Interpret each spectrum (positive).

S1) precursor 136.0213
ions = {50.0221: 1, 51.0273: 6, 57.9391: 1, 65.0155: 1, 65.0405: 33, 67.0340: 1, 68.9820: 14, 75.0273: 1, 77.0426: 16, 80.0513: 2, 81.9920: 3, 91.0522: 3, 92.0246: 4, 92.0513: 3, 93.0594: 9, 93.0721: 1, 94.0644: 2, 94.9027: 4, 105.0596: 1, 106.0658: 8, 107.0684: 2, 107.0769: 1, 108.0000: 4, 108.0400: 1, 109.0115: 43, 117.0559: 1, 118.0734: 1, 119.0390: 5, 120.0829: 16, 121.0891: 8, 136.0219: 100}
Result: Composition C7H6NS+; not identified further. This scan alone may not settle the call. tR 2085 s.

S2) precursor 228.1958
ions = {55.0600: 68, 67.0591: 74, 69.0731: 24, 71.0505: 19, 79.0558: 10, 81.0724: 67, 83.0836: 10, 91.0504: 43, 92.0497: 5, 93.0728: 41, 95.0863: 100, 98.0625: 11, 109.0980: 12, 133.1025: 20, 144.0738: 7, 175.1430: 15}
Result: Composition C13H26NO2+; not identified further. This scan alone may not settle the call. Much of the strong signal is not assigned to this ion. tR 2087 s.

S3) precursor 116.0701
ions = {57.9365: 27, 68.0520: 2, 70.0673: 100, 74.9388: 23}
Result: Best ion formula, uncertain: C5H10NO2+. The call may need more than this one scan. tR 2086 s.

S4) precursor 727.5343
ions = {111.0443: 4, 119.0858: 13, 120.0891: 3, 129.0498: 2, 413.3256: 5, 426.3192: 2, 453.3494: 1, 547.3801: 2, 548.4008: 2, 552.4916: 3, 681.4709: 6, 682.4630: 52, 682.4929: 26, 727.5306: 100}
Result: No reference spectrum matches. No confident formula. Low-mass fragments fit 119.0858 C9H11+, 111.0443 C6H7O2+. tR 2076 s.

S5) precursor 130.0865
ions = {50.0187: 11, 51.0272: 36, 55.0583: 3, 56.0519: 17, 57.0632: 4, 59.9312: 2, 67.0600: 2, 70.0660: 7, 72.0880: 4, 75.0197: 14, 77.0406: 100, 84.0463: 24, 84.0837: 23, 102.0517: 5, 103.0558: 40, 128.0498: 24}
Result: Best ion formula, uncertain: C6H12NO2+. The call may need more than this one scan. tR 2084 s.

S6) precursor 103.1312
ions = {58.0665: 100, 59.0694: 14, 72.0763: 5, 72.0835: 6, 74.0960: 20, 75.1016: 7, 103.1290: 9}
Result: Best ion formula, uncertain: C6H16N+. What was isolated is the M+1 isotope of that ion. tR 2087 s.

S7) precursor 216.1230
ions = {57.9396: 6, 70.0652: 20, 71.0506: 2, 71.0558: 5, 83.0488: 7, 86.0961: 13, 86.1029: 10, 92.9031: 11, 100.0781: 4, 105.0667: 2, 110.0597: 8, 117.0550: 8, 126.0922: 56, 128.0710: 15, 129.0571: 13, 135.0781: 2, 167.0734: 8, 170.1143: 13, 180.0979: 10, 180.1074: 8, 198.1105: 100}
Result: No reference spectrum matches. No confident formula. Neutral losses: C6H10O4 to 70.0652. Low-mass fragments fit 128.0710 C6H10NO2+, 126.0922 C7H12NO+, 117.0550 C5H9O3+, 86.0961 C5H12N+, 70.0652 C4H8N+. Commonly read as 70.0652 (proline immonium), though other structures fit. tR 2086 s.

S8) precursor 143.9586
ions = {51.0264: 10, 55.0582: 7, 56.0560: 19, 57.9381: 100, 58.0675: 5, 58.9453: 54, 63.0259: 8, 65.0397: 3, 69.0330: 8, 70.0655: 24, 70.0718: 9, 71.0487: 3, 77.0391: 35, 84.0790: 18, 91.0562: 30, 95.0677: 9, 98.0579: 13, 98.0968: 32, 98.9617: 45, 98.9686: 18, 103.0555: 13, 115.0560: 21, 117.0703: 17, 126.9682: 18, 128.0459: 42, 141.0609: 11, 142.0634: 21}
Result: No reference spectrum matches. No confident formula. tR 2087 s.

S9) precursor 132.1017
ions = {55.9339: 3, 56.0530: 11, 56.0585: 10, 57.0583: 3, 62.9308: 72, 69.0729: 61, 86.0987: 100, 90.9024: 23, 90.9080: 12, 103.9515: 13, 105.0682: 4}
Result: Best ion formula, uncertain: C6H14NO2+. Another ion of the same compound would help confirm this. Much of the strong signal is not assigned to this ion. tR 2086 s.

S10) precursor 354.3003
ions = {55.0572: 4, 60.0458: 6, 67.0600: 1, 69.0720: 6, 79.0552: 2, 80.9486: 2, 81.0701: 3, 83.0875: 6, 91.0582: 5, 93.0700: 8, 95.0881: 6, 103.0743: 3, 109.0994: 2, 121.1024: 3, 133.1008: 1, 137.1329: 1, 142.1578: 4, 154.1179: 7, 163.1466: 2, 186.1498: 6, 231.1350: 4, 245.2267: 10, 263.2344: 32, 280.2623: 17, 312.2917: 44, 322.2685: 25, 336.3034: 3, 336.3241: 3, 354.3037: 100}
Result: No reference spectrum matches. No confident formula. Neutral losses: C2H2O to 312.2917. Low-mass fragments fit 93.0700 C7H9+, 81.0701 C6H9+. tR 2066 s.

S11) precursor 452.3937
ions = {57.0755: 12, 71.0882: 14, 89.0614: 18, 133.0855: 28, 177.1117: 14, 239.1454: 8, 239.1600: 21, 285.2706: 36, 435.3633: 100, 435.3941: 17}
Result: Best ion formula, uncertain: C24H54NO6+. The call may need more than this one scan. tR 2062 s.

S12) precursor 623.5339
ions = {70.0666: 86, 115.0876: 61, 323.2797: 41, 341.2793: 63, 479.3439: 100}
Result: Best ion formula, uncertain: C37H71N2O5+. This scan alone may not settle the call. tR 2080 s.

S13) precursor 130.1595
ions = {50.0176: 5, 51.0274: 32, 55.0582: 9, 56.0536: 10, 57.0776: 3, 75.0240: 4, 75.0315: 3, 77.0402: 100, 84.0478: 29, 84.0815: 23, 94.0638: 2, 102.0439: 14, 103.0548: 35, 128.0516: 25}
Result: Composition C8H20N+; not identified further. Much of the strong signal is not assigned to this ion. tR 2087 s.

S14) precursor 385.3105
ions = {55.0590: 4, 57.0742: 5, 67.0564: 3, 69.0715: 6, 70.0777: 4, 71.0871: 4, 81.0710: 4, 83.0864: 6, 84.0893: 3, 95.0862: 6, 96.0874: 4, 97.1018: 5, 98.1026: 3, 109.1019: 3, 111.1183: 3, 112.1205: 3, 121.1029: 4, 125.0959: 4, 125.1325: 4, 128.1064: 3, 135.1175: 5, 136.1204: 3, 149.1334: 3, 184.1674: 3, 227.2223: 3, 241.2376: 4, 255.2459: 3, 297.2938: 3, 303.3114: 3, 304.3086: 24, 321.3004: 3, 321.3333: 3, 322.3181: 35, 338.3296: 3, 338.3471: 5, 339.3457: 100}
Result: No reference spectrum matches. No confident formula. Low-mass fragments fit 135.1175 C10H15+, 95.0862 C7H11+, 83.0864 C6H11+. tR 2071 s.

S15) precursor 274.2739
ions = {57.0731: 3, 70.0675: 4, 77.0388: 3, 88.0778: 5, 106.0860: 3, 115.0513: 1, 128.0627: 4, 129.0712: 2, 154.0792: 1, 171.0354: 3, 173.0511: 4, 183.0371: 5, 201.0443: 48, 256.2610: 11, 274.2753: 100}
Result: Best ion formula, uncertain: C16H36NO2+. The call may need more than this one scan. tR 2085 s.

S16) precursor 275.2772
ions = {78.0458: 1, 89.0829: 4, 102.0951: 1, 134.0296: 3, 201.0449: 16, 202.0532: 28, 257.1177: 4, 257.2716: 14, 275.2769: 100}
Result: Composition C16H36NO2+; not identified further. What was isolated is the M+1 isotope of that ion. tR 2086 s.

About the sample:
Source given for the study: vinegar
Mass spectrometer: Agilent 5977B,  TripleTOF5600
Sample metadata: material: commercial vinegar
Data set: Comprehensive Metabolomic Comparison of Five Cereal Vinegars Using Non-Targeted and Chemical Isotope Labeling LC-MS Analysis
